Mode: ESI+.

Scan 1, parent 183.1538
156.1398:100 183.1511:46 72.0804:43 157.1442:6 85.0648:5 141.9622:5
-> Not annotated. Retention time: 85 s.

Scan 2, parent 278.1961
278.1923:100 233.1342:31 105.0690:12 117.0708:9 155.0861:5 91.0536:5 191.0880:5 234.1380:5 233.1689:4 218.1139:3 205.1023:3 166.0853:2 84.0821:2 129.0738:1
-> Formula candidates: C17H28NS+ 0.33. By mass alone: 84.0821 C5H10N+. Retention time: 85 s.

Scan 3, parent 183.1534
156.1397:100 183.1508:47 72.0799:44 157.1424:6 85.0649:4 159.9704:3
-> Not annotated. Retention time: 89 s.

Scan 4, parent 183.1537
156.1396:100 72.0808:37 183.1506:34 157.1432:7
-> Unassigned. Retention time: 90 s.

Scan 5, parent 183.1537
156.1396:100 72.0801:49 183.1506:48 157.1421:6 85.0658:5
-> No confident match or formula. Retention time: 93 s.

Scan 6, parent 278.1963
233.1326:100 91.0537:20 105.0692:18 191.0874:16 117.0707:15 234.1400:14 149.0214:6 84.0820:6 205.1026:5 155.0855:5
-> Formula candidates: C17H28NS+ 0.30. By mass alone: 84.0820 C5H10N+. Retention time: 99 s.

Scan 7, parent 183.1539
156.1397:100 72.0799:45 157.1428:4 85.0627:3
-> No annotation. Retention time: 103 s.

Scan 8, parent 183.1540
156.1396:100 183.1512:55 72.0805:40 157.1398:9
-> No confident match or formula. Retention time: 104 s.

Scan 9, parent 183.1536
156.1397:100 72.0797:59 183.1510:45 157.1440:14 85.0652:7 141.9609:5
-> Unknown. Retention time: 107 s.

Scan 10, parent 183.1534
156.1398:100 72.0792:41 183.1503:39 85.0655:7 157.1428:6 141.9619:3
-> No annotation. Retention time: 110 s.

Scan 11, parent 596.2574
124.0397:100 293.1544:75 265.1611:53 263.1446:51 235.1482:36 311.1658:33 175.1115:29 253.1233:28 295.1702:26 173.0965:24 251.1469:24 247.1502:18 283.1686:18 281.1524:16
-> Formula candidates: C25H42NO15+ 0.26. Retention time: 112 s.

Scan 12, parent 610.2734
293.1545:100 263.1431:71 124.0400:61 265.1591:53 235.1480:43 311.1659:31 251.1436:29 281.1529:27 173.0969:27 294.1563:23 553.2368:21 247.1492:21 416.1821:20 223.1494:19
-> Formula candidates: C26H44NO15+ 0.26. Retention time: 112 s.

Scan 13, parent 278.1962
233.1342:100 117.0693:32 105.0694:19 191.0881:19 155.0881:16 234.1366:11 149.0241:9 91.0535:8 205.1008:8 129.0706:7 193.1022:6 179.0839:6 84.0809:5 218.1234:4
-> Formula candidates: C17H28NS+ 0.32. Retention time: 115 s.

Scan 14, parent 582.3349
124.0402:100 271.1350:82 311.1658:73 399.2192:46[C17H35O10+] 253.1242:46[C17H17O2+] 145.0663:41[C10H9O+] 283.1691:32[C19H23O2+] 175.1141:27 241.1236:23[C16H17O2+] 211.1132:22[C15H15O+] 165.0921:21[C10H13O2+] 329.1762:21 225.1300:20 293.1558:20
-> Tentative composition C30H48NO10+. Retention time: 117 s.

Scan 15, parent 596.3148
253.1238:100[C17H17O2+] 311.1655:45[C20H23O3+] 175.1136:45 283.1704:24[C19H23O2+] 293.1549:24[C20H21O2+] 223.1129:22[C16H15O+] 231.1428:20 211.1142:18 254.1276:18 265.1612:17 253.1560:16[C18H21O+] 271.1324:15[C17H19O3+] 501.2511:15[C28H37O8+ loss of C2H9NO3] 385.2012:14[C23H29O5+]
-> Tentative composition C30H46NO11+. Retention time: 123 s.

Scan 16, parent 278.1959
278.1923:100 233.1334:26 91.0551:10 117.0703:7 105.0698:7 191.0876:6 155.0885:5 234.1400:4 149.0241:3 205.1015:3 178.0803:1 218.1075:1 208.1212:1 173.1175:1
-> Formula candidates: C17H28NS+ 0.38. Retention time: 132 s.

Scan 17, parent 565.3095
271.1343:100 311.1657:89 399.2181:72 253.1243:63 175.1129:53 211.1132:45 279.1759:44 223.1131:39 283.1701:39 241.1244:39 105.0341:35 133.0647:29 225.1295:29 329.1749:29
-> Formula candidates: C34H45O7+ 0.08. Retention time: 135 s.

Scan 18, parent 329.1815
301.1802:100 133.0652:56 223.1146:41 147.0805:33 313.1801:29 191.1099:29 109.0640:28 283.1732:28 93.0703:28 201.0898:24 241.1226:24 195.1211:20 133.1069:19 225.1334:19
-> Formula candidates: C17H29O4S+ 0.10. Neutral losses: CH2O2 to 283.1732. By mass alone: 93.0703 C7H9+. Retention time: 136 s.

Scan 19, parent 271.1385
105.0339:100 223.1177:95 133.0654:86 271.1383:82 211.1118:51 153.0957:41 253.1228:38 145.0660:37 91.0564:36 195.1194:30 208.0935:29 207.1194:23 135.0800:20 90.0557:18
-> By mass alone: 90.0557 C3H8NO2+. Retention time: 137 s.

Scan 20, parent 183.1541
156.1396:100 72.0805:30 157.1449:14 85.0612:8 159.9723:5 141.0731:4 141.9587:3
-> Unknown. Retention time: 141 s.

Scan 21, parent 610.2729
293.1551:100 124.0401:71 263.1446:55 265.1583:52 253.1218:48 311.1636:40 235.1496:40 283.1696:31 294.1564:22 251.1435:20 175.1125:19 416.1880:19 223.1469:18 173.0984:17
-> Formula candidates: C26H44NO15+ 0.34. Retention time: 142 s.

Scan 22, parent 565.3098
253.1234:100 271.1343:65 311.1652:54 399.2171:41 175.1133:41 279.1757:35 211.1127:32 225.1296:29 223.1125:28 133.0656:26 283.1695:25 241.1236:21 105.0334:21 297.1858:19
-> Formula candidates: C34H45O7+ 0.09. Retention time: 143 s.

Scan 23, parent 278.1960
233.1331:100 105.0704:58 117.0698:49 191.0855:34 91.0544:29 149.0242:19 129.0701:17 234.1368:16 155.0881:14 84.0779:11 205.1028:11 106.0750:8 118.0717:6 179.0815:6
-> Formula candidates: C17H28NS+ 0.34. Retention time: 148 s.

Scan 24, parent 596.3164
253.1236:100[C17H17O2+] 311.1629:35 175.1124:29[C12H15O+] 293.1536:26 231.1376:25 254.1271:23 501.2477:21 223.1130:19[C16H15O+] 283.1701:19[C19H23O2+] 225.1283:16[C16H17O+] 271.1348:16 327.1575:15 211.1119:14[C15H15O+] 245.1548:13[C16H21O2+]
-> Tentative composition C32H47NNaO8+. This ion alone may not settle the call. Retention time: 152 s.

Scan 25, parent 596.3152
253.1234:100[C17H17O2+] 311.1637:37 175.1127:35[C12H15O+] 293.1544:29[C20H21O2+] 231.1391:28[C15H19O2+] 223.1124:23[C16H15O+] 283.1688:20 254.1264:20 501.2451:19 245.1548:19[C16H21O2+] 225.1282:18[C16H17O+] 211.1132:14[C15H15O+] 265.1575:11 173.0953:11
-> Tentative composition C32H47NNaO8+. This ion alone may not settle the call. Retention time: 153 s.

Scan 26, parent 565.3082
253.1232:100[C17H17O2+] 293.1541:39[C20H21O2+] 311.1649:23[C20H23O3+] 225.1288:21[C16H17O+] 297.1862:21[C20H25O2+] 254.1262:20 341.1759:17 265.1597:16[C19H21O+] 211.1126:15[C15H15O+] 245.1534:15[C16H21O2+] 353.1754:13 133.0650:13[C9H9O+] 223.1131:12[C16H15O+] 283.1704:12[C19H23O2+]
-> Ion C30H45O10+, likely [M+H]+ of C30H44O10; structure open. Retention time: 158 s.

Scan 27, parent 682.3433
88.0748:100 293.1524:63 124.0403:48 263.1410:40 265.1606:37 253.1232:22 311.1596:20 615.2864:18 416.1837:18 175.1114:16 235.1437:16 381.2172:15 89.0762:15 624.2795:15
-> Formula candidates: C34H52NO13+ 0.15. By mass alone: 88.0748 C4H10NO+. Retention time: 160 s.

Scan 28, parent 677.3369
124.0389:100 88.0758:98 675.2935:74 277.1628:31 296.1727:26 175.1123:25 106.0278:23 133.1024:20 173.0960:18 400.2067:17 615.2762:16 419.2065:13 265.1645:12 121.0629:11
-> By mass alone: 88.0758 C4H10NO+. Retention time: 168 s.

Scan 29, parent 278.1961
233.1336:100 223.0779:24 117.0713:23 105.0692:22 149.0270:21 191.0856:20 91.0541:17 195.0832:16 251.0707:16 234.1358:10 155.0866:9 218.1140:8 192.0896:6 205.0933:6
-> Formula candidates: C17H28NS+ 0.31. Retention time: 169 s.

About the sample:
Species: Euphorbia myrsinites
Instrument: Maxis II q-TOF
Preparation in this study: Plant extracts analysed on a Maxis II q-TOF with MS2 acquisition; solvent blanks and pooled QC injections interspersed.
Sample metadata: material: stem
Title: Various plant parts
MassIVE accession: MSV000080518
